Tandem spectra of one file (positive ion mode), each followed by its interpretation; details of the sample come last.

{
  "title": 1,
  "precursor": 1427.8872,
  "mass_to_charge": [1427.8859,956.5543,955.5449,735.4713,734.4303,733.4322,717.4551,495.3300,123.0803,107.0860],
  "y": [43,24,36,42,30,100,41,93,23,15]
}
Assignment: Tentative composition C78H132KO20+. Another ion of the same compound would help confirm this. Eluted at 1218 s.

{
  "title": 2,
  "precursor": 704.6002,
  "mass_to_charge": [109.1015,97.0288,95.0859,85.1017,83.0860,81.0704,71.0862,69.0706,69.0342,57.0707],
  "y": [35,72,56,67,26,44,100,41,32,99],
  "annotation": ["C8H13+","C5H5O2+","C7H11+","C6H13+","C6H11+","C6H9+","C5H11+","C5H9+","C4H5O+","C4H9+"]
}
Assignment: C40H82NO8+; most likely C40H78O8 as [M+NH4]+. No structure assigned. Eluted at 1218 s.

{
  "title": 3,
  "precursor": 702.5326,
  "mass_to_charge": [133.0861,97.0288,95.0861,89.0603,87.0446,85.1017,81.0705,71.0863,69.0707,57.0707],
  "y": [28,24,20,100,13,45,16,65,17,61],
  "annotation": ["C6H13O3+","C5H5O2+","C7H11+","C4H9O2+","C4H7O2+","C6H13+","C6H9+","C5H11+","C5H9+","C4H9+"]
}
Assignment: C35H76NO12+; most likely C35H72O12 as [M+NH4]+. No structure assigned. Class: Organooxygen compounds. This scan alone may not settle the call. Eluted at 1221 s.
Candidates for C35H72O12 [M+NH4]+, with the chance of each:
CCCCCCCCCCCCCOCCOCCOCCOCCOCCOCCOCCOCCOCCOCCOCCO, p=23%
CC(C)CCCCCCCCCCOCCOCCOCCOCCOCCOCCOCCOCCOCCOCCOCCO, p=6%
something else, p=71%

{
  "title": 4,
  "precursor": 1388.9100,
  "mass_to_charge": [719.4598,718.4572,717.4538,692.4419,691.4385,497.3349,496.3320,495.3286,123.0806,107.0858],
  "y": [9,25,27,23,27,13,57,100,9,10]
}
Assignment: By mass alone: 107.0858 C8H11+. Formula: undetermined. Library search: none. Eluted at 1223 s.

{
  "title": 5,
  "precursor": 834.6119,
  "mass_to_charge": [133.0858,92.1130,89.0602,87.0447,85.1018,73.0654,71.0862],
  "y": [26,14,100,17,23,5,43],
  "annotation": ["C6H13O3+","","C4H9O2+","C4H7O2+","C6H13+","C4H9O+","C5H11+"]
}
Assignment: C41H88NO15+; most likely C41H84O15 as [M+NH4]+. No structure assigned. Class: Organooxygen compounds. Eluted at 1224 s.
Candidates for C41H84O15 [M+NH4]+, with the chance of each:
CCCCCCCCCCCCCOCCOCCOCCOCCOCCOCCOCCOCCOCCOCCOCCOCCOCCOCCO, p=28%
CC(C)CCCCCCCCCCOCCOCCOCCOCCOCCOCCOCCOCCOCCOCCOCCOCCOCCOCCO, p=6%
something else, p=66%

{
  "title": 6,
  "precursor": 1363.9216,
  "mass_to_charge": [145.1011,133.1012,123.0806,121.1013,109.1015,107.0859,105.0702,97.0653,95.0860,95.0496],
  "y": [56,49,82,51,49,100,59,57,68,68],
  "annotation": ["C11H13+","C10H13+","C8H11O+","C9H13+","C8H13+","C8H11+","C8H9+","C6H9O+","C7H11+","C6H7O+"]
}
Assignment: Tentative composition C76H131O20+. Eluted at 1225 s.

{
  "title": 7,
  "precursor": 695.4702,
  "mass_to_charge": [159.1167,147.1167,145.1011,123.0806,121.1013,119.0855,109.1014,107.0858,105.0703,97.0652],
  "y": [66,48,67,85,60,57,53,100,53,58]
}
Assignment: By mass alone: 159.1167 C12H15+, 145.1011 C11H13+, 121.1013 C9H13+, 119.0855 C9H11+, 109.1014 C8H13+, 107.0858 C8H11+, 105.0703 C8H9+, 97.0652 C6H9O+. Formula: undetermined. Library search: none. Eluted at 1229 s.

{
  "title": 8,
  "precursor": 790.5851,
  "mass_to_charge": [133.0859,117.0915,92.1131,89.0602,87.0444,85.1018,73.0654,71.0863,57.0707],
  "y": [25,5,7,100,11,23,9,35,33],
  "annotation": ["C6H13O3+","C6H13O2+","","C4H9O2+","C4H7O2+","C6H13+","C4H9O+","C5H11+","C4H9+"]
}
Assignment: C39H84NO14+; most likely C39H80O14 as [M+NH4]+. No structure assigned. Class: Organooxygen compounds. Eluted at 1229 s.
Candidates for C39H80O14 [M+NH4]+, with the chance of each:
CCCCCCCCCCCCCOCCOCCOCCOCCOCCOCCOCCOCCOCCOCCOCCOCCOCCO, p=26%
CC(C)CCCCCCCCCCOCCOCCOCCOCCOCCOCCOCCOCCOCCOCCOCCOCCOCCO, p=5%
something else, p=69%

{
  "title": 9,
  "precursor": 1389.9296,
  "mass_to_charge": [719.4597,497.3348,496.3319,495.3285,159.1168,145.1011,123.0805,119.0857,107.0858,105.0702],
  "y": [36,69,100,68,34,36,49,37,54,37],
  "annotation": ["","C24H49O10+","","C35H43O2+","C12H15+","C11H13+","C8H11O+","C9H11+","C8H11+","C8H9+"]
}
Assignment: Tentative composition C78H133O20+. Eluted at 1229 s.

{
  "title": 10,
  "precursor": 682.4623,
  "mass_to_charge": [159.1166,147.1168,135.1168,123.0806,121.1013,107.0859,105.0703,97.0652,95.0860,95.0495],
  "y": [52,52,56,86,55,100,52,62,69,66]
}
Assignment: By mass alone: 147.1168 C11H15+, 135.1168 C10H15+, 121.1013 C9H13+, 107.0859 C8H11+, 105.0703 C8H9+, 97.0652 C6H9O+, 95.0860 C7H11+, 95.0495 C6H7O+. Formula: undetermined. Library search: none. Eluted at 1229 s.

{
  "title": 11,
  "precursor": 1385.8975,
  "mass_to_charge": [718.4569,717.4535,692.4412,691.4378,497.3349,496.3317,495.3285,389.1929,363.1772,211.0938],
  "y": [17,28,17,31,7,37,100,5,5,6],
  "annotation": ["","","","","","","C35H43O2+","C29H25O+","C27H23O+",""]
}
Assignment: Tentative composition C76H130NaO20+. Eluted at 1237 s.

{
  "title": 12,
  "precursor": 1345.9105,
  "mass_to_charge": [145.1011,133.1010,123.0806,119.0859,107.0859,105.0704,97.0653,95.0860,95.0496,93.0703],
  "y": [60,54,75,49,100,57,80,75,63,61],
  "annotation": ["C11H13+","C10H13+","C8H11O+","C9H11+","C8H11+","C8H9+","C6H9O+","C7H11+","C6H7O+","C7H9+"]
}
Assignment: Tentative composition C76H129O19+. Eluted at 1239 s.

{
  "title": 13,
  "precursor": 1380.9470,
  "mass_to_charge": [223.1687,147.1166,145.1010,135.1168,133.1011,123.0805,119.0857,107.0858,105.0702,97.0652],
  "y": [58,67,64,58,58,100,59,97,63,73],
  "annotation": ["","C11H15+","C11H13+","C10H15+","C10H13+","C8H11O+","C9H11+","C8H11+","C8H9+","C6H9O+"]
}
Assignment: C76H134NO20+; most likely C76H130O20 as [M+NH4]+. No structure assigned. Eluted at 1239 s.

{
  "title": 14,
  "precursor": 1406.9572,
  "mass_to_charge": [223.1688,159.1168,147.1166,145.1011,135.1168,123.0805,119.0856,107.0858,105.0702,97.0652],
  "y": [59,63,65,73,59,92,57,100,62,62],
  "annotation": ["","C12H15+","C11H15+","C11H13+","C10H15+","C8H11O+","C9H11+","C8H11+","C8H9+","C6H9O+"]
}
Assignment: C78H136NO20+; most likely C78H132O20 as [M+NH4]+. No structure assigned. Eluted at 1240 s.
Candidates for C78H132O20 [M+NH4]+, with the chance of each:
Swinholide A, COC1CC(C)OC(CCC(C)C(O)C(C)C2OC(=O)C=CC(C)=CCC(O)CC3C=CCC(CC(OC)C(C)C(O)CC(O)C(C)C(C(C)C(O)C(C)CCC4CC(OC)CC(C)O4)OC(=O)C=CC(C)=CCC(O)CC4C=CCC(CC(OC)C(C)C(O)CC(O)C2C)O4)O3)C1, p=7%
COC1CC(C)OC(CCC(C)C(O)C(C)C(O)C(C)C2CC(O)C(C)C(OC)CC3CC=CC(CC(O)CC=C(C)C=CC(=O)OC(C(C)CCC4CC(OC)CC(C)O4)C(C)C(O)C(C)C(O)CC(O)C(C)C(OC)CC4CC=CC(CC(O)CC=C(C)C=CC(=O)O2)O4)O3)C1, p=4%
something else, p=89%

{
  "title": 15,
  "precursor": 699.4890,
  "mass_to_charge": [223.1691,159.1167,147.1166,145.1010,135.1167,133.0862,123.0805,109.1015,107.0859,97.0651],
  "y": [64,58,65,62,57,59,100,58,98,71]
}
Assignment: By mass alone: 145.1010 C11H13+, 135.1167 C10H15+, 109.1015 C8H13+, 107.0859 C8H11+, 97.0651 C6H9O+. Formula: undetermined. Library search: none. Eluted at 1240 s.

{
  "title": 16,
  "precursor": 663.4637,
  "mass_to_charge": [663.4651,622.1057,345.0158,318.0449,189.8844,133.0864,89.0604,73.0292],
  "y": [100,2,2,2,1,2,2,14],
  "annotation": ["precursor","","","","","C6H13O3+","C4H9O2+","C3H5O2+"]
}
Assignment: Tentative composition C33H68NaO11+. Another ion of the same compound would help confirm this. Eluted at 1244 s.

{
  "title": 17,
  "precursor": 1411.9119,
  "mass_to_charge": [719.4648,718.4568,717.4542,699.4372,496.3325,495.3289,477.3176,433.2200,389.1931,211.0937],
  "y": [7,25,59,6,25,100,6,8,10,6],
  "annotation": ["","","","","","C35H43O2+","C35H41O+","C22H34NaO7+","C29H25O+",""]
}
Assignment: Tentative composition C78H132NaO20+. Eluted at 1250 s.

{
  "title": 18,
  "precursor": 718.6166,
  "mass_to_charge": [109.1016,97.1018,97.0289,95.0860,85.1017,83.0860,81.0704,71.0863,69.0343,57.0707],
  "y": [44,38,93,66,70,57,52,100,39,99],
  "annotation": ["C8H13+","C7H13+","C5H5O2+","C7H11+","C6H13+","C6H11+","C6H9+","C5H11+","C4H5O+","C4H9+"]
}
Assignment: Tentative composition C41H84NO8+. Eluted at 1256 s.

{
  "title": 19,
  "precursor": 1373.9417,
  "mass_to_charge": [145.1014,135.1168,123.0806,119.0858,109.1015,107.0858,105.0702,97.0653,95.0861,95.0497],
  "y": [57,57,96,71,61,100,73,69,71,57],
  "annotation": ["C11H13+","C10H15+","C8H11O+","C9H11+","C8H13+","C8H11+","C8H9+","C6H9O+","C7H11+","C6H7O+"]
}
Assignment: Tentative composition C78H133O19+. Eluted at 1260 s.
Candidates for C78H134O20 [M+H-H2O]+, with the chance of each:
COC1CC(C)OC(CCC(C)C(O)C(C)C2OC(=O)C=CC(C)=CCC(O)CC3CCCC(CC(OC)C(C)C(O)CC(O)C(C)C(C(C)C(O)C(C)CCC4CC(OC)CC(C)O4)OC(=O)C=CC(C)=CCC(O)CC4C=CCC(CC(OC)C(C)C(O)CC(O)C2C)O4)O3)C1, p=16%
something else, p=84%

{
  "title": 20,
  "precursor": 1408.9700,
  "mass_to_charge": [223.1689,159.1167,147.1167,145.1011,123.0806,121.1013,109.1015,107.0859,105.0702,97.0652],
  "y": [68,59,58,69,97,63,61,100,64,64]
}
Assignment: By mass alone: 147.1167 C11H15+, 145.1011 C11H13+, 121.1013 C9H13+, 109.1015 C8H13+, 107.0859 C8H11+, 105.0702 C8H9+, 97.0652 C6H9O+. Formula: undetermined. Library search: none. Eluted at 1261 s.

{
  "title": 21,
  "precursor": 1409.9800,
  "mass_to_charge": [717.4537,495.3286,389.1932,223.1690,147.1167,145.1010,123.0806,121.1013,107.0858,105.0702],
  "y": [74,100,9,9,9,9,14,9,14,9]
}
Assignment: By mass alone: 145.1010 C11H13+, 121.1013 C9H13+, 107.0858 C8H11+, 105.0702 C8H9+. Formula: undetermined. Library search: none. Eluted at 1261 s.

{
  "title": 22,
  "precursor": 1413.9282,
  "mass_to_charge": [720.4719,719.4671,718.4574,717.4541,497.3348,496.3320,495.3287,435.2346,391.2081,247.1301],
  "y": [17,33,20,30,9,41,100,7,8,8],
  "annotation": ["","","","","","","C35H43O2+","C31H31O2+","C29H27O+",""]
}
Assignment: Tentatively COC1CC(C)OC(CCC(C)C(O)C(C)C2OC(=O)C=CC(C)=CCC(O)CC3CCCC(CC(OC)C(C)C(O)CC(O)C(C)C(C(C)C(O)C(C)CCC4CC(OC)CC(C)O4)OC(=O)C=CC(C)=CCC(O)CC4C=CCC(CC(OC)C(C)C(O)CC(O)C2C)O4)O3)C1 or a related isomer (C78H134O20, [M+Na]+). Eluted at 1262 s.
Candidates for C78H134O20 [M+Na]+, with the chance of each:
COC1CC(C)OC(CCC(C)C(O)C(C)C2OC(=O)C=CC(C)=CCC(O)CC3CCCC(CC(OC)C(C)C(O)CC(O)C(C)C(C(C)C(O)C(C)CCC4CC(OC)CC(C)O4)OC(=O)C=CC(C)=CCC(O)CC4C=CCC(CC(OC)C(C)C(O)CC(O)C2C)O4)O3)C1, p=32%
COC1CC(C)OC(CCC(C)C(O)C(C)C(O)C(C)C(O)CC2OC(O)C=CC(C)=CCC(O)CC3C=CCC(CC(OC)C(C)C(O)CC(O)C(C)C(O)C(C)C(C(C)CCC4CC(OC)CC(C)O4)OC(=O)C=CC(C)=CCC(O)CC4C=CCC(CC(OC)C2C)O4)O3)C1, p=3%
something else, p=65%

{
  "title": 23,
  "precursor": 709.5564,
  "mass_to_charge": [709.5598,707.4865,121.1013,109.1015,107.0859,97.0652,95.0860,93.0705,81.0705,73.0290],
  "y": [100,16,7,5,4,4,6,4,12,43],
  "annotation": ["precursor","","C9H13+","C8H13+","C8H11+","C6H9O+","C7H11+","C7H9+","C6H9+","C3H5O2+"]
}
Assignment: C40H78NaO8+; most likely C40H78O8 as [M+Na]+. No structure assigned. Another ion of the same compound would help confirm this. Eluted at 1263 s.

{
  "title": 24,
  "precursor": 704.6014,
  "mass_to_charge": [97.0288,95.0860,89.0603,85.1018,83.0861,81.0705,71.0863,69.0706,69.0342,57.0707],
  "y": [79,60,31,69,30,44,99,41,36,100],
  "annotation": ["C5H5O2+","C7H11+","","C6H13+","C6H11+","C6H9+","C5H11+","C5H9+","C4H5O+","C4H9+"]
}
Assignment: C40H82NO8+; most likely C40H78O8 as [M+NH4]+. No structure assigned. Eluted at 1264 s.

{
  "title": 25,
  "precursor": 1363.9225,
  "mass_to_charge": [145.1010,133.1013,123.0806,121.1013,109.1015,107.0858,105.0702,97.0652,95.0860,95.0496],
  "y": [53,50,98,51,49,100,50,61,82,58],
  "annotation": ["C11H13+","C10H13+","C8H11O+","C9H13+","C8H13+","C8H11+","C8H9+","C6H9O+","C7H11+","C6H7O+"]
}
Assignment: Tentative composition C76H131O20+. Eluted at 1265 s.

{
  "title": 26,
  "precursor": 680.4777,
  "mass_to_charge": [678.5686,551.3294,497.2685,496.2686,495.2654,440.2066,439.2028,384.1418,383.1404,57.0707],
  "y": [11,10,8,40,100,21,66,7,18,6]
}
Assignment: Tentative composition C42H67NO4P+. Eluted at 1267 s.

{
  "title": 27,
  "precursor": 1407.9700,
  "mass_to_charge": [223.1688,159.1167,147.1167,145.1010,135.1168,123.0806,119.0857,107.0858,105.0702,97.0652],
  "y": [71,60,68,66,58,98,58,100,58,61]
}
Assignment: By mass alone: 147.1167 C11H15+, 135.1168 C10H15+, 119.0857 C9H11+, 107.0858 C8H11+, 105.0702 C8H9+, 97.0652 C6H9O+. Formula: undetermined. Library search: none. Eluted at 1273 s.

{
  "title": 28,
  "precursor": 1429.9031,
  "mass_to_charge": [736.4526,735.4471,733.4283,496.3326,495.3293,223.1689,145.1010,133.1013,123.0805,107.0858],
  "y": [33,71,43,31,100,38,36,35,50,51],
  "annotation": ["","","","","C35H43O2+","","C11H13+","C10H13+","C8H11O+","C8H11+"]
}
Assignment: Tentative composition C78H134KO20+. Another ion of the same compound would help confirm this. Eluted at 1273 s.

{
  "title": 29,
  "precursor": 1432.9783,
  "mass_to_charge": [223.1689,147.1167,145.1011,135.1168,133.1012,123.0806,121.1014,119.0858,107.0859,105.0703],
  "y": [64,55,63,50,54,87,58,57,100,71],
  "annotation": ["","C11H15+","C11H13+","C10H15+","C10H13+","C8H11O+","C9H13+","C9H11+","C8H11+","C8H9+"]
}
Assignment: Tentative composition C80H138NO20+. Another ion of the same compound would help confirm this. Eluted at 1277 s.

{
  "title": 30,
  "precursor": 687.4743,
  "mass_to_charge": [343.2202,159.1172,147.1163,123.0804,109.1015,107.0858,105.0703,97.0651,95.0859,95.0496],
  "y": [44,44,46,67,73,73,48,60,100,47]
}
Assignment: By mass alone: 159.1172 C12H15+, 109.1015 C8H13+, 107.0858 C8H11+, 105.0703 C8H9+, 97.0651 C6H9O+, 95.0859 C7H11+, 95.0496 C6H7O+. Formula: undetermined. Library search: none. Eluted at 1277 s.

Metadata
Species: Theonella swinhoei
MS platform: Q Exactive
Preparation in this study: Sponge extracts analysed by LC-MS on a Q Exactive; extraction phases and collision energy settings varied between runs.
Sample: material: sponge tissue
Title: Theonella swinhoei (white chemotype)
